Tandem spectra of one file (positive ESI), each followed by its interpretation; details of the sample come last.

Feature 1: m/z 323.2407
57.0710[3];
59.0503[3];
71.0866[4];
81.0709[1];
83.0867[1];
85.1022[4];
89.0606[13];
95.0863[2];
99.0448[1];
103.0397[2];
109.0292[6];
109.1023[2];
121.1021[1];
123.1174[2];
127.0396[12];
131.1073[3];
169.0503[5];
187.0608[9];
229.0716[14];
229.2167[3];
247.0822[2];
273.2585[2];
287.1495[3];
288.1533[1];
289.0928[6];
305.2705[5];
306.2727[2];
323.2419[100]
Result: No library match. No confident formula. Fragments with one fitting formula: 123.1174 C9H15+, 121.1021 C9H13+, 109.1023 C8H13+, 109.0292 C6H5O2+, 103.0397 C4H7O3+, 99.0448 C5H7O2+, 95.0863 C7H11+, 89.0606 C4H9O2+, 85.1022 C6H13+, 83.0867 C6H11+, 81.0709 C6H9+, 71.0866 C5H11+. Observed at 1.3 min.

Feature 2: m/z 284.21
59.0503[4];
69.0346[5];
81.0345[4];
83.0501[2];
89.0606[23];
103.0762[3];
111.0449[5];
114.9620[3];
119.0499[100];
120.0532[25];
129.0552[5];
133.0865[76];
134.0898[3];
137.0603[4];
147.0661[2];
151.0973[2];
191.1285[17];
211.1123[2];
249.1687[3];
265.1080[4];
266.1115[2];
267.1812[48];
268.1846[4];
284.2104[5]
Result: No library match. No confident formula. Observed at 1.4 min.

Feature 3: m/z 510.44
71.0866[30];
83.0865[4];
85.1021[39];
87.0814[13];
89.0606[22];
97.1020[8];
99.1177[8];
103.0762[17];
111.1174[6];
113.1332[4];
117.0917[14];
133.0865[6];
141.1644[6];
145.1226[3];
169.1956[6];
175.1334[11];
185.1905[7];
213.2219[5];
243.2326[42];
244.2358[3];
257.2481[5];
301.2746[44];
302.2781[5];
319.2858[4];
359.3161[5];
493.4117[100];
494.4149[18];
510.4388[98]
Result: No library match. No confident formula. Fragments with one fitting formula: 169.1956 C12H25+, 141.1644 C10H21+, 133.0865 C6H13O3+, 117.0917 C6H13O2+, 111.1174 C8H15+, 103.0762 C5H11O2+, 99.1177 C7H15+, 97.1020 C7H13+, 89.0606 C4H9O2+, 87.0814 C5H11O+, 85.1021 C6H13+, 71.0866 C5H11+. Observed at 1.2 min.

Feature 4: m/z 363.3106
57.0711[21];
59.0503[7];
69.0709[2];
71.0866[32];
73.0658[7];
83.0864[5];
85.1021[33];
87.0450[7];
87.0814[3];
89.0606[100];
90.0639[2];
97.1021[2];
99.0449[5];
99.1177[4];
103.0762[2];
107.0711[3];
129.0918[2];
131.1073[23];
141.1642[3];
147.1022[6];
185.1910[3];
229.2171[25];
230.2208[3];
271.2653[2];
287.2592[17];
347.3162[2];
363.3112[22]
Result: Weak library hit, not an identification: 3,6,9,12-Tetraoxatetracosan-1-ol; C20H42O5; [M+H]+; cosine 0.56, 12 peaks. No confident formula. Fragments with one fitting formula: 131.1073 C7H15O2+, 99.0449 C5H7O2+, 89.0606 C4H9O2+, 87.0450 C4H7O2+, 85.1021 C6H13+, 83.0864 C6H11+, 73.0658 C4H9O+, 71.0866 C5H11+. Observed at 1.2 min.

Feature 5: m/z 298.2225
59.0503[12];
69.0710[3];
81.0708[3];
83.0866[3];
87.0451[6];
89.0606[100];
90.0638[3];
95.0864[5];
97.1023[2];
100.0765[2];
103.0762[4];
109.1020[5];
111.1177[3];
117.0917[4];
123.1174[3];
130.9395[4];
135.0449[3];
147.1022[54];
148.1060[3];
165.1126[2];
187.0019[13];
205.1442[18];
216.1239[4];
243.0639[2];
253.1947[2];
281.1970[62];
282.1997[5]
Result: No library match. No confident formula. Fragments with one fitting formula: 109.1020 C8H13+, 95.0864 C7H11+, 89.0606 C4H9O2+, 87.0451 C4H7O2+, 59.0503 C3H7O+. Observed at 1.4 min.

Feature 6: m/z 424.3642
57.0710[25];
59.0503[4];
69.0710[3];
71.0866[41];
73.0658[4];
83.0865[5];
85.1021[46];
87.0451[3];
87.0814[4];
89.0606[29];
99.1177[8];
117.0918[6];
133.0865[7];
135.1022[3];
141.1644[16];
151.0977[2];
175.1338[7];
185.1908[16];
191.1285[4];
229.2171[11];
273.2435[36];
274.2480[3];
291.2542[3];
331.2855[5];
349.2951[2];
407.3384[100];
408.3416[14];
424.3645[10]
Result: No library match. No confident formula. Fragments with one fitting formula: 141.1644 C10H21+, 133.0865 C6H13O3+, 117.0918 C6H13O2+, 99.1177 C7H15+, 89.0606 C4H9O2+, 85.1021 C6H13+, 71.0866 C5H11+. Observed at 1.4 min.

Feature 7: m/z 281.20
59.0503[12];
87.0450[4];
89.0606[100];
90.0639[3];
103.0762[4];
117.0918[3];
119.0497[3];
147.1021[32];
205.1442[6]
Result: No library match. No confident formula. Fragments with one fitting formula: 89.0606 C4H9O2+, 59.0503 C3H7O+. Observed at 1.4 min.

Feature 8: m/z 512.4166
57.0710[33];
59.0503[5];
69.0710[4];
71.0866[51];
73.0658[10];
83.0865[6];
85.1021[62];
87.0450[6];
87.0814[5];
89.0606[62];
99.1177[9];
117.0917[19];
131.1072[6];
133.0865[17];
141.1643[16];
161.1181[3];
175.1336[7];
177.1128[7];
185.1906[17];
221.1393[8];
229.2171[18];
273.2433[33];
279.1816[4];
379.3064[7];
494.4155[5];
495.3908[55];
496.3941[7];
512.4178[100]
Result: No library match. No confident formula. Fragments with one fitting formula: 161.1181 C8H17O3+, 141.1643 C10H21+, 117.0917 C6H13O2+, 99.1177 C7H15+, 89.0606 C4H9O2+, 87.0814 C5H11O+, 87.0450 C4H7O2+, 85.1021 C6H13+, 83.0865 C6H11+, 73.0658 C4H9O+, 71.0866 C5H11+, 69.0710 C5H9+, 59.0503 C3H7O+, 57.0710 C4H9+. Observed at 1.2 min.

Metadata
Source: Avena barbata
Instrument: Q Exactive
Preparation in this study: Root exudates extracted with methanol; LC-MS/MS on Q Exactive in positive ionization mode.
Extract: methanol
Method: positive mode, MS/MS, Q Exactive
Material: root exudate
Setting: hydroponic culture
Time: 6 weeks
Dataset: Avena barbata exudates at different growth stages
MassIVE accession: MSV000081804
